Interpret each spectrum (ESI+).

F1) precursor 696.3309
Dominant [> 50 %]:
200.139	550.270 [C22H40N5O11+]	696.330 [precursor]
Major [20–50 %]:
126.053 [C4H6N4O+•]	201.143	204.084	228.136
Minor [5–20 %]:
138.053 [C7H8NO2+]	144.066	149.073	166.088	168.065 [C8H10NO3+]	183.110 [C7H13N5O+•]	185.092 [C8H13N2O3+]	202.155 [C9H20N3O2+]	217.069 [C9H13O6+]	218.081 [C12H12NO3+]	229.136	242.100 [C11H16NO5+]	271.119	315.157	330.165 [C14H24N3O6+]	347.193	353.033	368.838	390.983	403.212	404.232 [C13H34N5O9+]	429.924	431.214 [C18H31N4O8+]	491.043	524.904	551.268	622.035	625.442	660.222
Tentative composition C28H50N5O15+. A better scan would help confirm this. Estimated probability 0.68. RT 0.6 min.

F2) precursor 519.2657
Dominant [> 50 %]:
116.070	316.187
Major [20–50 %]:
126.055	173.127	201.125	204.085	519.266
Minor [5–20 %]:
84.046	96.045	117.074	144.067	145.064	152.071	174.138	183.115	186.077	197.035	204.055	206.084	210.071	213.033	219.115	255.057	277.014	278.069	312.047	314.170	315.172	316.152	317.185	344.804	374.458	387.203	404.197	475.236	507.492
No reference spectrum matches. Formula: undetermined. Losses from the precursor: C8H13NO5 to 316.187. By mass alone: 116.070 C5H10NO2+. RT 0.7 min.

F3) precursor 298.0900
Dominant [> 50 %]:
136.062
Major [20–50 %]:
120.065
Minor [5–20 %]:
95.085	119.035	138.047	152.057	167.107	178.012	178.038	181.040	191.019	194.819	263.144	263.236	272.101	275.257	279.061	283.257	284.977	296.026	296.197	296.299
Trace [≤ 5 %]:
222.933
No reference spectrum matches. Formula: undetermined. By mass alone: 120.065 C4H10NO3+, 95.085 C7H11+. RT 1.1 min.

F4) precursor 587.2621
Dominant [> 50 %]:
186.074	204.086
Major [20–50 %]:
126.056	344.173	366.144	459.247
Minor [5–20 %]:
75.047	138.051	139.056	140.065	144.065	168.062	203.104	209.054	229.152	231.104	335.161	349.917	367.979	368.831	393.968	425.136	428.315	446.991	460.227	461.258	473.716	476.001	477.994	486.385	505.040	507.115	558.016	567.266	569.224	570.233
Tentative composition C23H43N2O15+. RT 2.0 min.

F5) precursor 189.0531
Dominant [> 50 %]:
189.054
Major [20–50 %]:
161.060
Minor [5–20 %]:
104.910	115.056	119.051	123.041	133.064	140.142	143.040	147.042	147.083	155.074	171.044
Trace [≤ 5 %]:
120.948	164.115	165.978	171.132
C11H9O3+; most likely C11H8O3 as [M+H]+. No structure assigned. RT 2.4 min.

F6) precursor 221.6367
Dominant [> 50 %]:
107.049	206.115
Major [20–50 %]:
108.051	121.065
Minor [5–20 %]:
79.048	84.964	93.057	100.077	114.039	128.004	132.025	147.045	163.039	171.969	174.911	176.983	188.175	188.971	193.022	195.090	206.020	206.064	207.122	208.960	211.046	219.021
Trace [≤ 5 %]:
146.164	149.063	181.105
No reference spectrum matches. Formula: undetermined. RT 2.6 min.

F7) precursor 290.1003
Dominant [> 50 %]:
189.054 [C11H9O3+]
Minor [5–20 %]:
115.053 [C9H7+]	133.064 [C9H9O+]	147.041	161.058 [C10H9O2+]	171.041	190.056
Trace [≤ 5 %]:
83.083	102.057	107.985	115.034	116.051	118.903	119.051	121.995	140.001	143.046	148.058	182.043	186.933	187.024	187.951	191.063	192.040	200.110	201.167	208.041	218.144	224.275	228.111	243.093	254.980	270.055	272.183	278.130	290.100 [precursor]
Tentative composition C15H16NO5+. Estimated probability 0.80. RT 2.9 min.

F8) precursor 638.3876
Dominant [> 50 %]:
215.140 [C13H17N3+•]	425.271	638.387 [precursor]
Major [20–50 %]:
186.125	424.249 [C15H34N7O7+]	426.280	602.024
Minor [5–20 %]:
86.090	127.086 [C6H11N2O+]	157.096 [C7H13N2O2+]	169.099	183.147	186.097 [C6H12N5O2+]	211.143 [C11H19N2O2+]	214.822	216.144	228.909	250.029	294.115	298.144	307.162	311.172	325.180	369.133	373.275	384.254	398.192 [C18H28N3O7+]	493.681	499.972	542.166	587.983	607.809	617.095	622.038	623.178	636.269
C30H52N7O8+; most likely C30H51N7O8 as [M+H]+. No structure assigned. Likely class: Polypeptides. A better scan would help confirm this. Estimated probability 0.83. RT 3.0 min.

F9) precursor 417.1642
Dominant [> 50 %]:
189.053 [C11H9O3+]
Major [20–50 %]:
186.075 [C8H12NO4+]	229.116 [C10H17N2O4+]
Minor [5–20 %]:
115.054 [C9H7+]	116.056	143.047	190.055	194.078
Trace [≤ 5 %]:
89.062	103.046	119.089	120.066	121.065	140.069 [C7H10NO2+]	144.077	147.044 [C9H7O2+]	155.099	161.055 [C5H9N2O4+]	166.084	170.099	171.045	175.099	187.073	191.063	195.083	199.093	212.111	256.203	264.140	305.122	356.215	374.037	376.251	387.995	393.994	394.976
Tentative composition C21H25N2O7+. Estimated probability 0.63. RT 3.1 min.

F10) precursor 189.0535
Dominant [> 50 %]:
189.053 [precursor]
Major [20–50 %]:
115.054 [C9H7+ loss of C2H2O3]	133.063 [C9H9O+ loss of C2O2]	147.042 [C9H7O2+ loss of C2H2O]
Minor [5–20 %]:
105.069 [C8H9+ loss of C3O3]	116.050	123.045	139.982	142.160	143.048 [C10H7O+ loss of CH2O2]	143.996	157.949	160.056	161.038	161.060	175.063	177.006
C11H9O3+; most likely C11H8O3 as [M+H]+. No structure assigned. Estimated probability 0.88. RT 3.4 min.
Candidates for C11H8O3 [M+H]+, with the chance of each: 1-methyl-3aH-furo[2,3-b][1]benzofuran-2-one, CC1=C2c3ccccc3OC2OC1=O 0.05; 2-Methoxy-1,4-naphthoquinone, COC1=CC(=O)c2ccccc2C1=O 0.04; 7-Methyljuglone, Cc1cc(O)c2c(c1)C(=O)C=CC2=O 0.03; something else 0.88

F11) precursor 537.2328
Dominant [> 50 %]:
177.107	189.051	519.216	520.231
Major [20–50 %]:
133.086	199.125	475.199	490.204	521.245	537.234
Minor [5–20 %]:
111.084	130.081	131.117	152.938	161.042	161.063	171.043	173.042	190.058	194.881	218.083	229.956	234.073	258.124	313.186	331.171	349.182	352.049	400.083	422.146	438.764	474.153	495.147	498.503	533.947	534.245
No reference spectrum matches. Formula: undetermined. By mass alone: 133.086 C6H13O3+. RT 3.4 min.

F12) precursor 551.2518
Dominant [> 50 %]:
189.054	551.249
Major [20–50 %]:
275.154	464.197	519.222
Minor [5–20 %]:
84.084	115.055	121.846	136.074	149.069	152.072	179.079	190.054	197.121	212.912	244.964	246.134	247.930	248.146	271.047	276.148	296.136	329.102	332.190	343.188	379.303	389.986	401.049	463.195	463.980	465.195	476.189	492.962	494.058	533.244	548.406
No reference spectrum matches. Formula: undetermined. Losses from the precursor: CH4O to 519.222. By mass alone: 115.055 C9H7+. RT 3.5 min.

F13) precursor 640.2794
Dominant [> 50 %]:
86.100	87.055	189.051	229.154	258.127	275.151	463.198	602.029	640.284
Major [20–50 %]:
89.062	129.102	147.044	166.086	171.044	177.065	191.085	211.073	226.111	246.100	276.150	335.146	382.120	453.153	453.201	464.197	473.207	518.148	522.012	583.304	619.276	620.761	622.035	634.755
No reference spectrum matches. Formula: undetermined. By mass alone: 166.086 C9H12NO2+, 87.055 C3H7N2O+. RT 3.6 min.

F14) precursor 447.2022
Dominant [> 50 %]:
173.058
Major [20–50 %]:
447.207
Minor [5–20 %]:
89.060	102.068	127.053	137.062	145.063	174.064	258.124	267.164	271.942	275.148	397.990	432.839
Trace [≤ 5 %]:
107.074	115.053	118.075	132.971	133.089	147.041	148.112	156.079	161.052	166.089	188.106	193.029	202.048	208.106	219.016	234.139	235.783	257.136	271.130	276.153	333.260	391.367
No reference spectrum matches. Formula: undetermined. By mass alone: 127.053 C10H7+, 89.060 C4H9O2+. RT 3.6 min.

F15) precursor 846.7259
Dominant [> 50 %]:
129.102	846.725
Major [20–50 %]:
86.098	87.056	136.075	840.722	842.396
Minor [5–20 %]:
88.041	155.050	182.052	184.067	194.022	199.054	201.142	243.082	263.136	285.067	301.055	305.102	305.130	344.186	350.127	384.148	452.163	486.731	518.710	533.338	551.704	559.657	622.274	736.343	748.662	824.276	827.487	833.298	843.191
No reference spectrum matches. Formula: undetermined. By mass alone: 129.102 C6H13N2O+, 87.056 C3H7N2O+. RT 3.6 min.

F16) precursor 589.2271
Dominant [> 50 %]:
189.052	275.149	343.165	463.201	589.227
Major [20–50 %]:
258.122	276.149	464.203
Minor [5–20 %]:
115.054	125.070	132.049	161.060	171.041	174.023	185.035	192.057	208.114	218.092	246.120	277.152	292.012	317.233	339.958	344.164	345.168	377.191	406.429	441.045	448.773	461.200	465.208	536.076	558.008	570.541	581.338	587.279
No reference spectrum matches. Formula: undetermined. By mass alone: 115.054 C9H7+. RT 3.6 min.

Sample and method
Sample origin: Homo sapiens
Instrument: impact
Preparation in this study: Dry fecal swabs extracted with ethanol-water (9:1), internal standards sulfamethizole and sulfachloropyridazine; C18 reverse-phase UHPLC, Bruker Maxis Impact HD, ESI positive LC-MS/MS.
Time: day 2
Material: feces
Extract: ethanol-water (9:1)
Method: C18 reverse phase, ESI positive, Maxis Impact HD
Clinical group: healthy
Title: Malawi Legume Study
